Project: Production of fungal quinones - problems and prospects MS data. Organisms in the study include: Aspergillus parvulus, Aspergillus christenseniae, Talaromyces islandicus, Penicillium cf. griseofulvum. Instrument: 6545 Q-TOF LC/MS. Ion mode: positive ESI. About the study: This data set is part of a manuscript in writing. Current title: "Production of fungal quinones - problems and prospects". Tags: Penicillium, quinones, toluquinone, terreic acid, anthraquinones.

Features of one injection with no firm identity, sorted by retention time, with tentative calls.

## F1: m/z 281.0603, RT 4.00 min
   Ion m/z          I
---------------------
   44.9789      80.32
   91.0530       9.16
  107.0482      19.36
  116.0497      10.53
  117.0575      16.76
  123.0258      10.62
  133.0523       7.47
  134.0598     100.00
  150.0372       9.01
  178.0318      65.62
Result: Ion C12H13N2O4S+, likely [M+H]+ of C12H12N2O4S; structure open. (p = 0.84).
Fragment ions: 44.9789 = CHS+; 91.0530 = C7H7+; 107.0482 = C7H7O+; 116.0497 = C8H6N+; 117.0575 = C8H7N+•; 123.0258 = C7H7S+; 134.0598 = C8H8NO+; 150.0372 = C8H8NS+; 178.0318 = C9H8NOS+

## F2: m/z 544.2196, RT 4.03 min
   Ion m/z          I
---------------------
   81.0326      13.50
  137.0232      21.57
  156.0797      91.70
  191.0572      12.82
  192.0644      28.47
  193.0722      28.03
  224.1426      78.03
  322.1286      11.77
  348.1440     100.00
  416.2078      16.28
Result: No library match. Ranked ion formulas (unconfirmed): C28H34NO10+, score 0.53. If C28H34NO10+: assigned ions: 416.2078 C23H30NO6+, 348.1440 C18H22NO6+, 322.1286 C16H20NO6+, 224.1426 C16H18N+, 192.0644 C10H10NO3+, 156.0797 C11H10N+, 137.0232 C7H5O3+, 81.0326 C5H5O+.

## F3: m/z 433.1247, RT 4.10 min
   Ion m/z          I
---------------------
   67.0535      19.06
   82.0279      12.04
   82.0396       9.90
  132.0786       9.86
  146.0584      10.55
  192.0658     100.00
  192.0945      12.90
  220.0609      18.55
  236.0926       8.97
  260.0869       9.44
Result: Tentatively Trichodermamide A, COc1ccc2cc(NC(=O)C3=NOC4C(O)C=CC(O)C4(O)C3)c(=O)oc2c1OC (C20H20N2O9, [M+H]+). Class: Coumarins and derivatives. (p = 0.51).
Fragment ions: 67.0535 = C5H7+; 82.0279 = C4H4NO+; 146.0584 = C9H8NO+; 192.0658 = C10H10NO3+; 220.0609 = C11H10NO4+
Chance of each structure for C20H20N2O9 [M+H]+: Trichodermamide A, COc1ccc2cc(NC(=O)C3=NOC4C(O)C=CC(O)C4(O)C3)c(=O)oc2c1OC: 0.51; something else: 0.49
